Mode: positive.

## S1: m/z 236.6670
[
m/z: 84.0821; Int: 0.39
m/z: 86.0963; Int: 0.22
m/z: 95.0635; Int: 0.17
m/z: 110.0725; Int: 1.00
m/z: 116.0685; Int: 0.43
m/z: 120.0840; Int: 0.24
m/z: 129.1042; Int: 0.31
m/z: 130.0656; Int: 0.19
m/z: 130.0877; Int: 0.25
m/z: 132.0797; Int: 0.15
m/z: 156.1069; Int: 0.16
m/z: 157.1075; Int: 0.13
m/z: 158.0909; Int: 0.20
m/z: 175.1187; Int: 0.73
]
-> Not annotated. Observed at 3.9 min.

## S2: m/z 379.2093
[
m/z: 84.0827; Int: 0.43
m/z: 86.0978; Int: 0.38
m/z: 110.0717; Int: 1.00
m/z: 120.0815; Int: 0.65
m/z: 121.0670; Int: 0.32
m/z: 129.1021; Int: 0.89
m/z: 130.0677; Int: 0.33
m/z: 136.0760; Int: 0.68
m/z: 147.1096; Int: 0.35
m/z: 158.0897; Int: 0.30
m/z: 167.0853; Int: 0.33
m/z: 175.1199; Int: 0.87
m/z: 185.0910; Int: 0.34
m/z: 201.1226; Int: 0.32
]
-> Not annotated. Observed at 3.9 min.

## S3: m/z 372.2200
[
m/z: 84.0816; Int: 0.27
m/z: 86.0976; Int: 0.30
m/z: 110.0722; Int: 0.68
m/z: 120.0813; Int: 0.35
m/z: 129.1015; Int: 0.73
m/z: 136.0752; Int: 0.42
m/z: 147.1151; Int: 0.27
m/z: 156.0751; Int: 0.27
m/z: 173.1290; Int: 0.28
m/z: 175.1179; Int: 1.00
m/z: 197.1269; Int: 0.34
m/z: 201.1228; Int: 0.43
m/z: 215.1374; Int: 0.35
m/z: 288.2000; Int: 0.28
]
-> Tentative composition C16H30N5O5+. The call may need more than this one scan. Confidence 0.67. Observed at 3.9 min.
Peaks: m/z 84.0816 C5H10N+ | m/z 86.0976 C5H12N+ | m/z 120.0813 C8H10N+ | m/z 129.1015 C6H13N2O+ | m/z 136.0752 C8H10NO+ | m/z 147.1151 C11H15+ | m/z 156.0751 C6H10N3O2+ | m/z 173.1290 C8H17N2O2+ (C8H13N3O3 lost) | m/z 175.1179 C6H15N4O2+ (C10H15NO3 lost) | m/z 197.1269 C10H17N2O2+ (C6H13N3O3 lost) | m/z 201.1228 C9H17N2O3+ (C7H13N3O2 lost) | m/z 215.1374 C10H19N2O3+ (C6H11N3O2 lost) | m/z 288.2000 C12H26N5O3+ (C4H4O2 lost)
Ranked candidates for C16H29N5O5 [M+H]+: Gln-Pro-Lys, NCCCCC(NC(=O)C1CCCN1C(=O)C(N)CCC(N)=O)C(=O)O, p=0.21 | other, p=0.79

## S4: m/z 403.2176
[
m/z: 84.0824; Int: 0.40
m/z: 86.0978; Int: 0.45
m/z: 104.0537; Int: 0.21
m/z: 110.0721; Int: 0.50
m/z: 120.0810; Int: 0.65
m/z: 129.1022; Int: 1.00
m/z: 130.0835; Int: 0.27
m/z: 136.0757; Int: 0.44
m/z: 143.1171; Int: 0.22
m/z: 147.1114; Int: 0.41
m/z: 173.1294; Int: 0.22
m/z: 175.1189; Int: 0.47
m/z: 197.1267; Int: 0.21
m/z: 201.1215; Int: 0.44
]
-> Low-mass fragments fit 120.0810 C8H10N+. Often a marker: 120.0810 (phenylalanine immonium); isomers are possible. Observed at 3.9 min.

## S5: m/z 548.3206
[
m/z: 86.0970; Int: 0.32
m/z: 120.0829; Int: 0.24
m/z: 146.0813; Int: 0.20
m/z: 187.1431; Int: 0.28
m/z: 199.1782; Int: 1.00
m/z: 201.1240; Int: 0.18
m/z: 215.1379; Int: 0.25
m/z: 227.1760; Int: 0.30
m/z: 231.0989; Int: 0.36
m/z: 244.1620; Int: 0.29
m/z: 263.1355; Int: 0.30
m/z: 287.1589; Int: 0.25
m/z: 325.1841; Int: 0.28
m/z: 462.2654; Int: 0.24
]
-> Low-mass fragments fit 86.0970 C5H12N+. Often a marker: 86.0970 (leucine or isoleucine immonium); isomers are possible. Observed at 3.9 min.

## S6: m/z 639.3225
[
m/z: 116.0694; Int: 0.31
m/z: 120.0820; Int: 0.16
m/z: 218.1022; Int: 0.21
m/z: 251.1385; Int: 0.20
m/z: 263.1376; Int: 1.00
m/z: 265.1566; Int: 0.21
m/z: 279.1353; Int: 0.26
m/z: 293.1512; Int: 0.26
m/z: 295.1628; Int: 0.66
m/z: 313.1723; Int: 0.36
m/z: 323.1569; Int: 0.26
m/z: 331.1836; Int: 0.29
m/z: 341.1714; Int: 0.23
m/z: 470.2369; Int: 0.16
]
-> Tentative composition C30H47N4O11+. Confidence 0.64. Observed at 4.0 min.
Peaks: m/z 116.0694 C5H10NO2+ | m/z 218.1022 C9H16NO5+ | m/z 251.1385 C13H19N2O3+ | m/z 263.1376 C14H19N2O3+ | m/z 265.1566 C19H21O+
Ranked candidates for C30H46N4O11 [M+H]+: CC(C)CC(NC(=O)C(NCC(=O)C(O)C(O)C(O)CO)C(C)O)C(=O)NC(Cc1ccccc1)C(=O)N1CCCC1C(=O)O (in silico), p=0.14 | other, p=0.86

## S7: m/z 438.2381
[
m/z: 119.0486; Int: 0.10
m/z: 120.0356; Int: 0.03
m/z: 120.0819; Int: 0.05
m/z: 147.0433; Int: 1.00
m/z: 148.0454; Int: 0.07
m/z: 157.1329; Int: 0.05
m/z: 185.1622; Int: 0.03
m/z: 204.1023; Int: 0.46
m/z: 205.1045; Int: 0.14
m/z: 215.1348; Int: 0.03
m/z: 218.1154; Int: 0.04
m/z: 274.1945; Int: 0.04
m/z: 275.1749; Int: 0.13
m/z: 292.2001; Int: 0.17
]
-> Likely Dicoumaroyl Spermidine, O=C(C=Cc1ccc(O)cc1)NCCCCNCCCNC(=O)C=Cc1ccc(O)cc1 (C25H31N3O4, [M+H]+). Confidence 0.75. Observed at 4.0 min.
Peaks: m/z 119.0486 C8H7O+ | m/z 120.0819 C8H10N+ | m/z 147.0433 C9H7O2+ coumaroyl acylium | m/z 157.1329 C8H17N2O+ | m/z 204.1023 C12H14NO2+ | m/z 275.1749 C16H23N2O2+ (C9H9NO2 lost) | m/z 292.2001 C16H26N3O2+ (C9H6O2 lost)
Ranked candidates for C25H31N3O4 [M+H]+: Dicoumaroyl Spermidine, O=C(C=Cc1ccc(O)cc1)NCCCCNCCCNC(=O)C=Cc1ccc(O)cc1, p=0.75 | O=C1CC(c2ccc(O)cc2)NCCCN(C(=O)C=Cc2ccc(O)cc2)CCCCN1, p=0.07 | other, p=0.18

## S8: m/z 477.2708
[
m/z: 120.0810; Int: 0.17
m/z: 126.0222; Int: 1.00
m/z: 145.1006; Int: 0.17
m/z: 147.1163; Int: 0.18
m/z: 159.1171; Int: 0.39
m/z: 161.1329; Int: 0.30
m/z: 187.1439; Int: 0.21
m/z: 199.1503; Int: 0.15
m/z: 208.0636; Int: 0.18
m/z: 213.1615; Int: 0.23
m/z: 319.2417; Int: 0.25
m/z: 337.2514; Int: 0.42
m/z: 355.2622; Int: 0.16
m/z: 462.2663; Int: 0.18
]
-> C24H37N4O6+; most likely C24H36N4O6 as [M+H]+. No structure assigned. Confidence 0.76. Observed at 4.1 min.
Peaks: m/z 120.0810 C8H10N+ | m/z 145.1006 C11H13+ | m/z 147.1163 C11H15+ | m/z 159.1171 C12H15+ | m/z 161.1329 C12H17+ | m/z 187.1439 C9H19N2O2+ | m/z 213.1615 C16H21+

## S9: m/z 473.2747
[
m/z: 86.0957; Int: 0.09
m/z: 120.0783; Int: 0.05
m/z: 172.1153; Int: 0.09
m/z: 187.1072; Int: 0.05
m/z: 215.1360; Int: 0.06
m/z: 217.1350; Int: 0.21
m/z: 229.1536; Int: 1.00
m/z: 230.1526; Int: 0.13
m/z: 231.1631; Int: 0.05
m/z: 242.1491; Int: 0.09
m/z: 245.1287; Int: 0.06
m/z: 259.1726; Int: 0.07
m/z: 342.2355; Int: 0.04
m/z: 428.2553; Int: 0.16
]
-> Mass differences fit CH3NO to 428.2553. Low-mass fragments fit 86.0957 C5H12N+. Observed at 4.1 min.

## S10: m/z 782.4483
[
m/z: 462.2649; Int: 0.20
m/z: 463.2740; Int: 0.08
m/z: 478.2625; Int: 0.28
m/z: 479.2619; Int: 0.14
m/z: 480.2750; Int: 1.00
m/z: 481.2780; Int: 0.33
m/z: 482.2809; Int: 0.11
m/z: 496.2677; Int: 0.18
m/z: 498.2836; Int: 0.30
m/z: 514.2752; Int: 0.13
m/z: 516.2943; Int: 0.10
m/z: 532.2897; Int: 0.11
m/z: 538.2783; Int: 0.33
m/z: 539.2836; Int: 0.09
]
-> Tentative composition C41H68NO11S+. This scan alone may not settle the call. Confidence 0.70. Observed at 4.2 min.
Peaks: m/z 514.2752 C29H40NO7+ | m/z 538.2783 C28H44NO7S+
Ranked candidates for C41H67NO11S [M+H]+: CC(CCC(=O)NCCS(=O)(=O)O)C1CCC2C3C(OC4OC5OC6(C)CCC7C(C)CCC(C4C)C57OO6)CC4CC(O)CCC4(C)C3CC(O)C12C, p=0.10 | CC(CCC(=O)NCCS(=O)(=O)O)C1CCC2C3C(O)CC4CC(OC5OC6OC7(C)CCC8C(C)CCC(C5C)C68OO7)CCC4(C)C3CC(O)C12C, p=0.10 | CC(CCC(=O)NCCS(=O)(=O)O)C1CCC2C3C(O)C(O)C4CC(OC5OC6OC7(C)CCC8C(C)CCC(C5C)C68OO7)CCC4(C)C3CCC12C, p=0.08 | other, p=0.72

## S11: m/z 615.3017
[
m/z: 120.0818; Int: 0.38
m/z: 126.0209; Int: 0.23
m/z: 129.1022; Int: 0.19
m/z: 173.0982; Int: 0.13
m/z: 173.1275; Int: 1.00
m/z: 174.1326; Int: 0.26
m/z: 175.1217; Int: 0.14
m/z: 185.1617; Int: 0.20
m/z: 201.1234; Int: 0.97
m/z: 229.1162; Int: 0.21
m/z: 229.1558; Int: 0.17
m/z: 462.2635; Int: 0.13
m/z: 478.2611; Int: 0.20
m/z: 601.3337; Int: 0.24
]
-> Unknown. Observed at 4.2 min.

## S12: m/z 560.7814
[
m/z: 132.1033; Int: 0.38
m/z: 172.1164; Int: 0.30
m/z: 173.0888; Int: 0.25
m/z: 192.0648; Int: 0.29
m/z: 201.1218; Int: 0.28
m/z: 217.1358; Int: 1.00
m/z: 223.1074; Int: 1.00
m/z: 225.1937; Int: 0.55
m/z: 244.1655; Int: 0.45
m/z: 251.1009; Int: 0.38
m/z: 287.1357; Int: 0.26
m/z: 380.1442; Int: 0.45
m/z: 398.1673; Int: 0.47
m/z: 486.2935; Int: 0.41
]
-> Unknown. Observed at 4.2 min.

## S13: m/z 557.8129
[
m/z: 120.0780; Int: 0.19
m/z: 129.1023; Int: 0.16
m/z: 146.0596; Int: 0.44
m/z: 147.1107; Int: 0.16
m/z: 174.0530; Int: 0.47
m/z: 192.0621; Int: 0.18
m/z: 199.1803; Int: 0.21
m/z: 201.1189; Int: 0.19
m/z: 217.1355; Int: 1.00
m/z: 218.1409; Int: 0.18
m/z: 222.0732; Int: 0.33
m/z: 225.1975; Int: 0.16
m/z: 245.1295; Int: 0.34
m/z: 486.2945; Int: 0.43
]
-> Low-mass fragments fit 147.1107 C6H15N2O2+. Observed at 4.3 min.

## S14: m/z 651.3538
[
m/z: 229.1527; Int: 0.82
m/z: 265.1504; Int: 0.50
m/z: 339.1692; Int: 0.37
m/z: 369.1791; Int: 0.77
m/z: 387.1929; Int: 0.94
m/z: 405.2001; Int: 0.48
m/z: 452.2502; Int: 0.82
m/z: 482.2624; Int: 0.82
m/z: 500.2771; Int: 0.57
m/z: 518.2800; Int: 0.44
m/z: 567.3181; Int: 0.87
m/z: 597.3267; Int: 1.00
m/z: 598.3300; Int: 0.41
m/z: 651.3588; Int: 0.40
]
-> Tentative composition C32H51N4O10+. This scan alone may not settle the call. Confidence 0.69. Observed at 4.3 min.
Peaks: m/z 229.1527 C11H21N2O3+ | m/z 265.1504 C9H21N4O5+ | m/z 339.1692 C20H23N2O3+ | m/z 518.2800 C27H40N3O7+ (C5H11NO3 lost) | m/z 597.3267 C32H45N4O7+ (3 H2O lost) | m/z 651.3588 precursor
Ranked candidates for C32H50N4O10 [M+H]+: CC(C)CC(NC(=O)C(Cc1ccccc1)NCC(=O)C(O)C(O)C(O)CO)C(=O)NC(CC(C)C)C(=O)N1CCCC1C(=O)O (in silico), p=0.11 | other, p=0.89

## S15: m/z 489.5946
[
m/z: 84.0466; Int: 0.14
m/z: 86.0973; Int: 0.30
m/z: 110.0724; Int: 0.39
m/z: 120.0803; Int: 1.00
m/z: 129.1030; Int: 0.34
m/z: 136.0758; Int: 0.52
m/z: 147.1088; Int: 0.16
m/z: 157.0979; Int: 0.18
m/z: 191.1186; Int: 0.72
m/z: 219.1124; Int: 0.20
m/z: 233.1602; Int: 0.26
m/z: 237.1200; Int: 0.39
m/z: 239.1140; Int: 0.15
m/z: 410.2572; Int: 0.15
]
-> Low-mass fragments fit 129.1030 C6H13N2O+, 86.0973 C5H12N+. Often a marker: 86.0973 (leucine or isoleucine immonium); isomers are possible. Observed at 4.3 min.

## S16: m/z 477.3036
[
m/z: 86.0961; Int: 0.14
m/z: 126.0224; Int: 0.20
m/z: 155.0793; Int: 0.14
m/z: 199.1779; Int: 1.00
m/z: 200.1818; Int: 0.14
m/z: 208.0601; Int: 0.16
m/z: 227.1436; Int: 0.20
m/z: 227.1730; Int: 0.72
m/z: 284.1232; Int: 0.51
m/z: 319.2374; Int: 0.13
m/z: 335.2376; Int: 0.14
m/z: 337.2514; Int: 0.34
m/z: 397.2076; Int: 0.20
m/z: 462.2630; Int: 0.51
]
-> C23H42N4NaO5+; most likely C23H42N4O5 as [M+Na]+. No structure assigned. Another ion of the same compound would help confirm this. Confidence 0.77. Observed at 4.3 min.
Peaks: m/z 86.0961 C5H12N+ | m/z 199.1779 C11H23N2O+ | m/z 208.0601 C10H10NO4+ | m/z 227.1436 C16H19O+ | m/z 335.2376 C16H32N4NaO2+ (C7H10O3 lost)

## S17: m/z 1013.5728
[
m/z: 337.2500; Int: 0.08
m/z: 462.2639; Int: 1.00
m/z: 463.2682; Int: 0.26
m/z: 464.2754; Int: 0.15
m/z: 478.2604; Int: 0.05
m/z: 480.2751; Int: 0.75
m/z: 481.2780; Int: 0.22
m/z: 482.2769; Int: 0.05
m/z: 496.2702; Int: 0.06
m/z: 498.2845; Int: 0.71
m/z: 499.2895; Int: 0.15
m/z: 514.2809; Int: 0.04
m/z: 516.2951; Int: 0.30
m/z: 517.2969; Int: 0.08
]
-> Tentative composition C52H89N2O13S2+. Another ion of the same compound would help confirm this. Confidence 0.83. Observed at 4.4 min.
Peaks: m/z 464.2754 C29H38NO4+

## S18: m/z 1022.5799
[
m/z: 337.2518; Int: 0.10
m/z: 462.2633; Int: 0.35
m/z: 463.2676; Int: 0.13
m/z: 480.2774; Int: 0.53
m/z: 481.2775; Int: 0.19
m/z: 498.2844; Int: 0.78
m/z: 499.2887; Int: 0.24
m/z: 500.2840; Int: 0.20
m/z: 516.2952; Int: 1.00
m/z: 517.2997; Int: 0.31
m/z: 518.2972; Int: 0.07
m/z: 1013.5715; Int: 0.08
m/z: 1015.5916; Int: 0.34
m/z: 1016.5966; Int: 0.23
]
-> Tentative composition C52H80N9O12+. Another ion of the same compound would help confirm this. Confidence 0.55. Observed at 4.4 min.

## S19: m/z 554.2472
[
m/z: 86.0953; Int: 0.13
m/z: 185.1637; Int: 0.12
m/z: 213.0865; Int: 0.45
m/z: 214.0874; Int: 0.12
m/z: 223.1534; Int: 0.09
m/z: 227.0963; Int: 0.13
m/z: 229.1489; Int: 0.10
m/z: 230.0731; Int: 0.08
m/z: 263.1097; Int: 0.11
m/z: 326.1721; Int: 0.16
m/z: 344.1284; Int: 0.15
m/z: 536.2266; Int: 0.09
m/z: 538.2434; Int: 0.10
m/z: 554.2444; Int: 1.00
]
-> Low-mass fragments fit 86.0953 C5H12N+. Often a marker: 86.0953 (leucine or isoleucine immonium); isomers are possible. Observed at 4.5 min.

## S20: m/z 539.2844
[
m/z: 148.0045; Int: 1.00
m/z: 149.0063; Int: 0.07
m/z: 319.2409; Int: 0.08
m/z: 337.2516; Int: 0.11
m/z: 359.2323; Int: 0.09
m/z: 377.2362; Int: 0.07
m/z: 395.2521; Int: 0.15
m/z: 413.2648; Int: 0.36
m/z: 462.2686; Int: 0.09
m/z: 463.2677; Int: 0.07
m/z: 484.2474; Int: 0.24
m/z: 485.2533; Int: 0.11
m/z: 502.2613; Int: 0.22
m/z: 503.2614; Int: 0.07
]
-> Tentatively Taurocholic acid, CC(CCC(=O)NCCS(=O)(=O)O)C1CCC2C3C(O)CC4CC(O)CCC4(C)C3CC(O)C12C or a related isomer (C26H45NO7S, [M+Na]+). The selected precursor is its M+1 isotope peak. Confidence 0.60. Observed at 4.5 min.

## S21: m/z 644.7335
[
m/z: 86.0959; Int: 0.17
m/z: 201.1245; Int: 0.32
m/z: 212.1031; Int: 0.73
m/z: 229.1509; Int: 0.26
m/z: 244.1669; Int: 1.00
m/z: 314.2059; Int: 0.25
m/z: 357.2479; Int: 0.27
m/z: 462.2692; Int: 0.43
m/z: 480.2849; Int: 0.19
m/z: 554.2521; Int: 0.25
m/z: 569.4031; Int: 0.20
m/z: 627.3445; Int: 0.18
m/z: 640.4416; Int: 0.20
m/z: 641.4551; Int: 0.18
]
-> Low-mass fragments fit 86.0959 C5H12N+. Often a marker: 86.0959 (leucine or isoleucine immonium); isomers are possible. Observed at 4.6 min.

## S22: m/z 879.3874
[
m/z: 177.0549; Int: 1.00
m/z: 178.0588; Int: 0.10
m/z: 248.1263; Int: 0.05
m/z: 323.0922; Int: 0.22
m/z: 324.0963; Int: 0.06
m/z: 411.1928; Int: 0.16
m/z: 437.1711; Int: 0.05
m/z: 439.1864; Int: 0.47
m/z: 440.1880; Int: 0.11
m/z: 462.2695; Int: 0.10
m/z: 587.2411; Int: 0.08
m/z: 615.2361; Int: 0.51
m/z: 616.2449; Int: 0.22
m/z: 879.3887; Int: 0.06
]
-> C48H55N4O12+; most likely C48H54N4O12 as [M+H]+. No structure assigned. Confidence 0.72. Observed at 4.6 min.
Peaks: m/z 177.0549 C10H9O3+ | m/z 248.1263 C14H18NO3+

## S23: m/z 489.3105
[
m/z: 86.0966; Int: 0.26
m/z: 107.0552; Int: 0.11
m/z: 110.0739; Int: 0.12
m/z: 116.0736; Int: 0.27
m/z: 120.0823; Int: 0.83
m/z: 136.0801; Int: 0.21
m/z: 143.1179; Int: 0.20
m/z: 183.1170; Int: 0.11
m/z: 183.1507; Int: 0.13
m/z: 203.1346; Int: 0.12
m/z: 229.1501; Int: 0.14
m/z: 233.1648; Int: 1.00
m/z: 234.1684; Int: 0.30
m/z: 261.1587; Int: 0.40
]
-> C26H41N4O5+; most likely C26H40N4O5 as [M+H]+. No structure assigned. This scan alone may not settle the call. Confidence 0.83. Observed at 4.7 min.
Peaks: m/z 86.0966 C5H12N+ | m/z 143.1179 C7H15N2O+ | m/z 183.1170 C14H15+ | m/z 233.1648 C14H21N2O+ | m/z 261.1587 C15H21N2O2+

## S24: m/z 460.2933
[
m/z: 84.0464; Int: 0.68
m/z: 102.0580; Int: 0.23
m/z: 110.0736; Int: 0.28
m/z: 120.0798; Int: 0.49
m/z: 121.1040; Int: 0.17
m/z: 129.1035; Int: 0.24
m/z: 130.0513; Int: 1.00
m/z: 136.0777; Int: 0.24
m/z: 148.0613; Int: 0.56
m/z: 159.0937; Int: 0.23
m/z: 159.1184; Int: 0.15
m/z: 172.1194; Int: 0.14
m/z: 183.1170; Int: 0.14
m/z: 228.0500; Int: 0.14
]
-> Tentative composition C23H42NO8+. This scan alone may not settle the call. Much of the strong signal is not assigned to this ion. Observed at 4.7 min.

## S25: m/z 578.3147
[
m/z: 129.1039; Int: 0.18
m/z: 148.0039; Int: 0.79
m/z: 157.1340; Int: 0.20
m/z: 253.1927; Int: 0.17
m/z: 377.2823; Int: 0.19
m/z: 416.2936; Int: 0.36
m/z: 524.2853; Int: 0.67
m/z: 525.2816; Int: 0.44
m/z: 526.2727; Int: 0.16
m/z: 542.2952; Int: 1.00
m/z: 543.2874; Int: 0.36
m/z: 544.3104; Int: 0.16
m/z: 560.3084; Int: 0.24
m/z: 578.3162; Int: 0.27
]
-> Tentative composition C29H49NNaO7S+. This scan alone may not settle the call. Confidence 0.78. Observed at 4.8 min.

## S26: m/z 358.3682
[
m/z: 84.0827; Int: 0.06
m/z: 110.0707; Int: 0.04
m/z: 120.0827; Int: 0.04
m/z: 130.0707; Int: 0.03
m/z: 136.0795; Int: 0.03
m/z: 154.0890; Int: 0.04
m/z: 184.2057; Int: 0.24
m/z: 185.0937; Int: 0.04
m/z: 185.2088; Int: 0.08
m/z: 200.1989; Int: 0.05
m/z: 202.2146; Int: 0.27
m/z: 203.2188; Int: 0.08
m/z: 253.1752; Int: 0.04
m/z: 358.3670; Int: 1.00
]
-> Ion formula C22H48NO2+; adduct and structure open. This scan alone may not settle the call. Observed at 4.9 min.

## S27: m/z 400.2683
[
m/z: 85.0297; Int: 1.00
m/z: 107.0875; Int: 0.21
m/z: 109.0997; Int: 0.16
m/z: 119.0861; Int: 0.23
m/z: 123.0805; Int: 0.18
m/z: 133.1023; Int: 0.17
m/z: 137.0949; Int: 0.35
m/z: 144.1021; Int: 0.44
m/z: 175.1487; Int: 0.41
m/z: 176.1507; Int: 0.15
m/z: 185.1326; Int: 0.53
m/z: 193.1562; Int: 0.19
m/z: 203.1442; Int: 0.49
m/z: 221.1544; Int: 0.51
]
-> Ion formula C21H38NO6+; adduct and structure open. Confidence 0.98. Observed at 4.9 min.
Peaks: m/z 85.0297 C4H5O2+ | m/z 109.0997 C8H13+ | m/z 119.0861 C9H11+ | m/z 123.0805 C8H11O+ | m/z 137.0949 C9H13O+ | m/z 144.1021 C7H14NO2+ | m/z 175.1487 C13H19+ | m/z 185.1326 C14H17+ | m/z 193.1562 C13H21O+ | m/z 203.1442 C14H19O+ (C7H19NO5 lost) | m/z 221.1544 C14H21O2+ (C7H17NO4 lost)

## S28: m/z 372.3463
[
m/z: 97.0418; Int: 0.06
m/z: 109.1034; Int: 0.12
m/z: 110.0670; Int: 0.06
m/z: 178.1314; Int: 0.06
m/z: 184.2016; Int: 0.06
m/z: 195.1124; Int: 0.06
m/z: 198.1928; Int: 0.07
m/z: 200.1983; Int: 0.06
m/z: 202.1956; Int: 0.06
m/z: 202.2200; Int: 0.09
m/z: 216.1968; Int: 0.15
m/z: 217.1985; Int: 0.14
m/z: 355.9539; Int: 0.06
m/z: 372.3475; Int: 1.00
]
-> Tentative composition C22H46NO3+. This scan alone may not settle the call. Observed at 4.9 min.

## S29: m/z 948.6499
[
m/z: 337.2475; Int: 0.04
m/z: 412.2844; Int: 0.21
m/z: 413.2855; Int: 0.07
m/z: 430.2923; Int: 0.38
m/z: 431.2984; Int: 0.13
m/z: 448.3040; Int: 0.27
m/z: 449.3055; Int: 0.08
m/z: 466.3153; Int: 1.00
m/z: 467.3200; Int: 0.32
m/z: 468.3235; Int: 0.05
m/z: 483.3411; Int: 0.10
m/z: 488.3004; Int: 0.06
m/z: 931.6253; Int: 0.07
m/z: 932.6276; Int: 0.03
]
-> Likely glycocholic acid, CC(CCC(=O)NCC(=O)O)C1CCC2C3C(O)CC4CC(O)CCC4(C)C3CC(O)C12C (C26H43NO6, [2M+NH4]+). Another ion of the same compound would help confirm this. Confidence 0.77. Observed at 5.0 min.
Peaks: m/z 931.6253 C52H87N2O12+ (NH3 lost)

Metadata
Species: Mus musculus
Mass spectrometer: maXis
Treatment: gavage of Glycocholic acid
Extract: methanol-water (7:3)
Health: healthy
Method: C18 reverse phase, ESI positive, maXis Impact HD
Material: ileum
Background: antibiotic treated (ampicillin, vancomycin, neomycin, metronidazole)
Data set: Antibiotic Mice All Tissue
